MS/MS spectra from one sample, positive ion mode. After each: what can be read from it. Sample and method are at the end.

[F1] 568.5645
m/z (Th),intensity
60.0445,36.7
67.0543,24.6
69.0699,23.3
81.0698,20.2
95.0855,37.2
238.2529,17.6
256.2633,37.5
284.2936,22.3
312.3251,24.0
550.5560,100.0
Probably Cer 36:0;O2, C36H73NO3, as [M+H]+. Estimated probability 0.78. Observed at 268 s.
Fragment ions: 550.5560: C36H72NO2+ (H2O lost); 312.3251: C20H42NO+; 284.2936: C18H38NO+; 256.2633: C16H34NO+; 238.2529: C16H32N+; 95.0855: C7H11+; 81.0698: C6H9+; 69.0699: C5H9+; 67.0543: C5H7+; 60.0445: C2H6NO+

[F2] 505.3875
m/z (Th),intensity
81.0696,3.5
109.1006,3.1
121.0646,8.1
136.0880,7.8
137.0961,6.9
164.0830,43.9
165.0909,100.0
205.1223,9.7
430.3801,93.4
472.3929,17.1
Tentative composition C31H53O5+. Estimated probability 0.65. Observed at 250 s.
Fragment ions: 430.3801: C29H50O2+•; 205.1223: C13H17O2+; 165.0909: C10H13O2+; 164.0830: C10H12O2+•; 137.0961: C9H13O+; 121.0646: C8H9O+

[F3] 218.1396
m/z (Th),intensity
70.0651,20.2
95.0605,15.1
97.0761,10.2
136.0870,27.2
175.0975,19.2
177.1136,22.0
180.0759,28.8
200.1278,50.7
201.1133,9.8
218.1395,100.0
Tentative composition C11H16N5+. A better scan would help confirm this. Estimated probability 0.75. Observed at 255 s.
Fragment ions: 218.1395: C11H16N5+ (precursor); 201.1133: C11H13N4+ (NH3 lost); 175.0975: C9H11N4+ (C2H5N lost); 136.0870: C7H10N3+ (C4H6N2 lost); 97.0761: C5H9N2+; 95.0605: C5H7N2+; 70.0651: C4H8N+

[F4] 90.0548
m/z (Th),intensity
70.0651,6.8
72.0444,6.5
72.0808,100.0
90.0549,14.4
Composition C3H8NO2+; not identified further. Much of the strong signal is not assigned to this ion. Observed at 263 s.

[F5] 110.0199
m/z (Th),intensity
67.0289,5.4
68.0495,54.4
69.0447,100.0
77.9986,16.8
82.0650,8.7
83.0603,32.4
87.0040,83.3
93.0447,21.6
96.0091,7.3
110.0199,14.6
No annotation. Observed at 237 s.

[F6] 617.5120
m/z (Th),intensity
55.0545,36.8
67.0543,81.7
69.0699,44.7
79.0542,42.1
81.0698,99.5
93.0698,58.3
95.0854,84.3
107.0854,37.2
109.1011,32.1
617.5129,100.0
Tentative composition C39H69O5+. Observed at 249 s.
Fragment ions: 617.5129: C39H69O5+ (precursor); 109.1011: C8H13+; 107.0854: C8H11+; 95.0854: C7H11+; 93.0698: C7H9+; 81.0698: C6H9+; 79.0542: C6H7+; 69.0699: C5H9+; 67.0543: C5H7+; 55.0545: C4H7+

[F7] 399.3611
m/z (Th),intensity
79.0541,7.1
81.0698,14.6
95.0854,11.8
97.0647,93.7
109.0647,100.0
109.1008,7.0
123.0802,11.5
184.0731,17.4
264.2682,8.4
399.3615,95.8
[M+H]+ of C28H46O; best candidate, uncertain: campest-4-en-3-one, CC(C)C(C)CCC(C)C1CCC2C3CCC4=CC(=O)CCC4(C)C3CCC12C. Likely class: Steroids and steroid derivatives. Estimated probability 0.68. Observed at 233 s.
Fragment ions: 399.3615: C28H47O+ (precursor); 123.0802: C8H11O+; 109.1008: C8H13+; 109.0647: C7H9O+; 97.0647: C6H9O+; 95.0854: C7H11+; 81.0698: C6H9+; 79.0541: C6H7+
Candidates for C28H46O [M+H]+, with the chance of each: 68% campest-4-en-3-one, CC(C)C(C)CCC(C)C1CCC2C3CCC4=CC(=O)CCC4(C)C3CCC12C; 3% CCC(C)CCCC(C)C1CCC2C3CCC4=CC(=O)CCC4(C)C3CCC12C; 29% other

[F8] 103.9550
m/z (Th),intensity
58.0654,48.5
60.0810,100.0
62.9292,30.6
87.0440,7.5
No annotation. Observed at 237 s.

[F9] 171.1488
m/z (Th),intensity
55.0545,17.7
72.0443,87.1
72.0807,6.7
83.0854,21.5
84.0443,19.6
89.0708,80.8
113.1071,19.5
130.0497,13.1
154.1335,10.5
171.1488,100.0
Likely formula C9H18N2O ([M+H]+, ion C9H19N2O+). Estimated probability 0.87. Observed at 246 s.
Fragment ions: 171.1488: C9H19N2O+ (precursor); 113.1071: C6H13N2+ (C3H6O lost); 89.0708: C3H9N2O+ (C6H10 lost); 84.0443: C4H6NO+ (C5H13N lost); 83.0854: C6H11+ (C3H8N2O lost); 72.0807: C4H10N+ (C5H9NO lost); 72.0443: C3H6NO+ (C6H13N lost); 55.0545: C4H7+
Candidates for C9H18N2O [M+H]+, with the chance of each: 27% 3-Cyclohexyl-1,1-dimethylurea, CN(C)C(=O)NC1CCCCC1; 73% other

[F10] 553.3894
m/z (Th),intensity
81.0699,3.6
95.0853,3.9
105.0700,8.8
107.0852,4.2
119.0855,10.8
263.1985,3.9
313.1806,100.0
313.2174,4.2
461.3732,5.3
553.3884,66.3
[M+Na]+ of C30H58O5S; probably CCCCCCCCCCCCOC(=O)CCSCCC(=O)OCCCCCCC(O)CCCCC or a near isomer. Likely class: Carboxylic acids and derivatives. Another ion of the same compound would help confirm this. Estimated probability 0.77. Observed at 253 s.
Fragment ions: 553.3884: C30H58NaO5S+ (precursor); 313.2174: C16H34NaO2S+; 313.1806: C15H30NaO3S+; 119.0855: C9H11+; 107.0852: C8H11+; 105.0700: C8H9+

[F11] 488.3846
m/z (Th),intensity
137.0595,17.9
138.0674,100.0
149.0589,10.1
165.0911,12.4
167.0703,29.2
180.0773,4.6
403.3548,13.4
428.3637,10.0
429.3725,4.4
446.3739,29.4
Ranked ion formulas (unconfirmed): C29H50N3O3+ (score 0.13, explains 86%); C27H55NO4P+ (score 0.10, explains 76%). Mass differences fit C2H2O to 446.3739. Small ions: 167.0703 C9H11O3+, 165.0911 C10H13O2+, 137.0595 C8H9O2+. Observed at 249 s.

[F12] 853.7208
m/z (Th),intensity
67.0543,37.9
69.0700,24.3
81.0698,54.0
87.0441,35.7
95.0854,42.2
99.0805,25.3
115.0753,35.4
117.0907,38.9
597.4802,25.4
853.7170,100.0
Small ions: 117.0907 C6H13O2+, 115.0753 C6H11O2+, 99.0805 C6H11O+, 95.0854 C7H11+, 87.0441 C4H7O2+, 81.0698 C6H9+, 69.0700 C5H9+, 67.0543 C5H7+. Observed at 249 s.

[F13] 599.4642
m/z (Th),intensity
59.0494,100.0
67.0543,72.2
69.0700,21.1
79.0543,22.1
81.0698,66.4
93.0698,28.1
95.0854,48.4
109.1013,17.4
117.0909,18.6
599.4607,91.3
Tentative composition C36H64NaO5+. Observed at 236 s.
Fragment ions: 599.4607: C36H64NaO5+ (precursor); 117.0909: C6H13O2+; 109.1013: C8H13+; 95.0854: C7H11+; 93.0698: C7H9+; 81.0698: C6H9+; 79.0543: C6H7+; 69.0700: C5H9+; 67.0543: C5H7+; 59.0494: C3H7O+

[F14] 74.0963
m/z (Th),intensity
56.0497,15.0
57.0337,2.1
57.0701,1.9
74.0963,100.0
Tentative composition C4H12N+. Observed at 233 s.

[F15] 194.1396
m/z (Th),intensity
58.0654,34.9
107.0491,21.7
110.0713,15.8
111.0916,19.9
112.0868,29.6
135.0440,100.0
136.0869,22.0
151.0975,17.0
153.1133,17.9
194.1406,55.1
Tentative composition C9H16N5+. Estimated probability 0.83. Observed at 234 s.
Fragment ions: 194.1406: C9H16N5+ (precursor); 153.1133: C7H13N4+ (C2H3N lost); 151.0975: C7H11N4+ (C2H5N lost); 136.0869: C7H10N3+ (C2H6N2 lost); 112.0868: C5H10N3+ (C4H6N2 lost); 111.0916: C6H11N2+ (C3H5N3 lost); 110.0713: C5H8N3+ (C4H8N2 lost); 58.0654: C3H8N+

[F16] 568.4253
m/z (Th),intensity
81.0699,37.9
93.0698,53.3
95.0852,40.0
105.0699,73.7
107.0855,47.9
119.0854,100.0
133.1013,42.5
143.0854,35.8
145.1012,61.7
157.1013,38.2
Ranked ion formulas (unconfirmed): C38H54N3O+ (score 0.44, explains 96%). Small ions: 157.1013 C12H13+, 145.1012 C11H13+, 143.0854 C11H11+, 133.1013 C10H13+, 119.0854 C9H11+, 107.0855 C8H11+, 105.0699 C8H9+, 95.0852 C7H11+, 93.0698 C7H9+, 81.0699 C6H9+. Observed at 242 s.

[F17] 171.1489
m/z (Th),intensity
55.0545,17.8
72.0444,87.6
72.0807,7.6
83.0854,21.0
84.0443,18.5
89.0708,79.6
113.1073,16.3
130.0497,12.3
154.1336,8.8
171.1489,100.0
Likely formula C9H18N2O ([M+H]+, ion C9H19N2O+). Estimated probability 0.87. Observed at 268 s.
Fragment ions: 171.1489: C9H19N2O+ (precursor); 113.1073: C6H13N2+ (C3H6O lost); 89.0708: C3H9N2O+ (C6H10 lost); 84.0443: C4H6NO+ (C5H13N lost); 83.0854: C6H11+ (C3H8N2O lost); 72.0807: C4H10N+ (C5H9NO lost); 72.0444: C3H6NO+ (C6H13N lost); 55.0545: C4H7+
Candidates for C9H18N2O [M+H]+, with the chance of each: 27% 3-Cyclohexyl-1,1-dimethylurea, CN(C)C(=O)NC1CCCCC1; 73% other

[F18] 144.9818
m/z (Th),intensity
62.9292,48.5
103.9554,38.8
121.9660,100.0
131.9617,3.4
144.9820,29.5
Reads as inorganic or metal-containing ion. Estimated probability 0.80. Observed at 247 s.

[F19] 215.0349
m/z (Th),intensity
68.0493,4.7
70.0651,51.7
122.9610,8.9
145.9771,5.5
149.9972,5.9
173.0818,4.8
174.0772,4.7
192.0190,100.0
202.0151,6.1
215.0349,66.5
Reads as iron adduct ion (FeC6H13N3O2+). Estimated probability 0.89. Observed at 267 s.

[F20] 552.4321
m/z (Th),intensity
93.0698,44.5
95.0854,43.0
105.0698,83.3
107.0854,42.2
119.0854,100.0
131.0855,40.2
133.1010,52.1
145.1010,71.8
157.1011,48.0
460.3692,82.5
Ranked ion formulas (unconfirmed): C37H59ClN+ (score 0.09, explains 100%). Small ions: 157.1011 C12H13+, 145.1010 C11H13+, 133.1010 C10H13+, 131.0855 C10H11+, 119.0854 C9H11+, 107.0854 C8H11+, 105.0698 C8H9+, 95.0854 C7H11+, 93.0698 C7H9+. Observed at 242 s.

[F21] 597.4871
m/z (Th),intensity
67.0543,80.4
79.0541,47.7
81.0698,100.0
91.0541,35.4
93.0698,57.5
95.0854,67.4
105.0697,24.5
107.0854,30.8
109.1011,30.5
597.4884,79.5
Tentative composition C39H65O4+. Observed at 241 s.
Fragment ions: 597.4884: C39H65O4+ (precursor); 109.1011: C8H13+; 107.0854: C8H11+; 105.0697: C8H9+; 95.0854: C7H11+; 93.0698: C7H9+; 91.0541: C7H7+; 81.0698: C6H9+; 79.0541: C6H7+; 67.0543: C5H7+

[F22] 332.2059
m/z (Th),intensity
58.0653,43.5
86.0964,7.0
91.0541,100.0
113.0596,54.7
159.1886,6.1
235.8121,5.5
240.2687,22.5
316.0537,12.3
Ranked ion formulas (unconfirmed): C16H30NO6+ (score 0.57, explains 67%). If C16H30NO6+: fragment formulas: 113.0596 C6H9O2+, 91.0541 C7H7+, 86.0964 C5H12N+, 58.0653 C3H8N+. Observed at 247 s.

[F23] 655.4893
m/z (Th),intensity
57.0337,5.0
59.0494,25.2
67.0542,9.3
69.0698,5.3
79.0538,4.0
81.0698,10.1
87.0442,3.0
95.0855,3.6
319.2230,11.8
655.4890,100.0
Ranked ion formulas (unconfirmed): C39H68NaO6+ (score 0.22, explains 80%). Small ions: 95.0855 C7H11+, 87.0442 C4H7O2+, 81.0698 C6H9+, 79.0538 C6H7+, 69.0698 C5H9+, 67.0542 C5H7+, 59.0494 C3H7O+, 57.0337 C3H5O+. Observed at 253 s.

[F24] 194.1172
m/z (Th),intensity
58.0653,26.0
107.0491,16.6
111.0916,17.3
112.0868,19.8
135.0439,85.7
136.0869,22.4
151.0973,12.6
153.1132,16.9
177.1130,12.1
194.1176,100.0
Likely formula C11H15NO2 ([M+H]+, ion C11H16NO2+). Estimated probability 0.81. Observed at 235 s.
Fragment ions: 194.1176: C11H16NO2+ (precursor); 135.0439: C8H7O2+ (C3H9N lost); 107.0491: C7H7O+ (C4H9NO lost); 58.0653: C3H8N+

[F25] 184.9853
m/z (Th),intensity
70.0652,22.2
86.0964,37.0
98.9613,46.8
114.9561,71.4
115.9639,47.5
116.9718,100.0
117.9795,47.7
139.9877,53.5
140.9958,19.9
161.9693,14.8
Reads as inorganic or metal-containing ion. Estimated probability 0.80. Observed at 257 s.

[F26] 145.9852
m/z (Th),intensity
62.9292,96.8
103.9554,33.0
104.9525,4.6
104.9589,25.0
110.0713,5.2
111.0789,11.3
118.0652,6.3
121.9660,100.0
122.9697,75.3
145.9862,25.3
Reads as inorganic or metal-containing ion. Estimated probability 0.80. Observed at 264 s.

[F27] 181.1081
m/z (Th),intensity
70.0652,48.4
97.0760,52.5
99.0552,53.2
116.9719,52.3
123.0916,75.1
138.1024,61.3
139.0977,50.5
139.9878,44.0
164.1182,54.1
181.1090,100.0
Likely formula C8H12N4O ([M+H]+, ion C8H13N4O+). Estimated probability 0.81. Observed at 267 s.
Fragment ions: 181.1090: C8H13N4O+ (precursor); 139.0977: C6H11N4+ (C2H2O lost); 138.1024: C7H12N3+ (HNCO lost); 123.0916: C7H11N2+ (CH2N2O lost); 99.0552: C4H7N2O+ (C4H6N2 lost); 97.0760: C5H9N2+ (C3H4N2O lost); 70.0652: C4H8N+

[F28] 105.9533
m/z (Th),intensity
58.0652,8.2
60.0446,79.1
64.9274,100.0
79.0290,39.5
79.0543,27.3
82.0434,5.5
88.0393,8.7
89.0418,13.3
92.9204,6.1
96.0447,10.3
No annotation. Observed at 266 s.

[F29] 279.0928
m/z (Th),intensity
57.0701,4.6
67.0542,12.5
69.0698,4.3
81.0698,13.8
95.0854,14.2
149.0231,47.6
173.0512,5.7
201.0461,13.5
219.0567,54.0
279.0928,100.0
Tentative composition C18H16OP+. Observed at 260 s.

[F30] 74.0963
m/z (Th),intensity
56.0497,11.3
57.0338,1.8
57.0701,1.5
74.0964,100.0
Tentative composition C4H12N+. Observed at 269 s.

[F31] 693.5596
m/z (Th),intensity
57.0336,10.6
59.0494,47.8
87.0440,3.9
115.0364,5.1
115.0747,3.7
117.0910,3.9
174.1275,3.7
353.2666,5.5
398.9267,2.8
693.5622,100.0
Small ions: 174.1275 C12H16N+, 117.0910 C6H13O2+, 87.0440 C4H7O2+, 59.0494 C3H7O+, 57.0336 C3H5O+. Observed at 253 s.

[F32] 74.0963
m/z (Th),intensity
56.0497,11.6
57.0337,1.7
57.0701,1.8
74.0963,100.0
Tentative composition C4H12N+. Observed at 244 s.

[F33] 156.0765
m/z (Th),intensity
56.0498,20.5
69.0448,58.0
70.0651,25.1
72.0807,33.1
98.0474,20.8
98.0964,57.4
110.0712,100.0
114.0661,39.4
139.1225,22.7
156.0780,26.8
[M+H]+ of C6H9N3O2, probably histidine, NC(Cc1c[nH]cn1)C(=O)O. Estimated probability 0.71. Observed at 269 s.
Fragment ions: 156.0780: C6H10N3O2+ (precursor); 114.0661: C4H8N3O+ (C2H2O lost); 110.0712: C5H8N3+ histidine immonium; 72.0807: C4H10N+ (C2N2O2 lost); 70.0651: C4H8N+ (C2H2N2O2 lost); 69.0448: C3H5N2+ (C3H5NO2 lost); 56.0498: C3H6N+
Candidates for C6H9N3O2 [M+H]+, with the chance of each: 71% histidine, NC(Cc1c[nH]cn1)C(=O)O; 29% other

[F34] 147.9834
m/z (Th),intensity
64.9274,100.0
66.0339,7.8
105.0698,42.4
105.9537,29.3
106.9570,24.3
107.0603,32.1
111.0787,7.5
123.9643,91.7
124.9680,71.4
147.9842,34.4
Reads as inorganic or metal-containing ion. Estimated probability 0.80. Observed at 266 s.

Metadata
Source: Mus musculus
Mass spectrometer: Q Exactive
Preparation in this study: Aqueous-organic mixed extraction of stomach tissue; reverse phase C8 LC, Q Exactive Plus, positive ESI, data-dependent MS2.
Sample metadata: method: C8 reverse phase, positive ESI, Q Exactive Plus, ddMS2; material: stomach tissue
Data set: Mice GIMap Stomach Positive
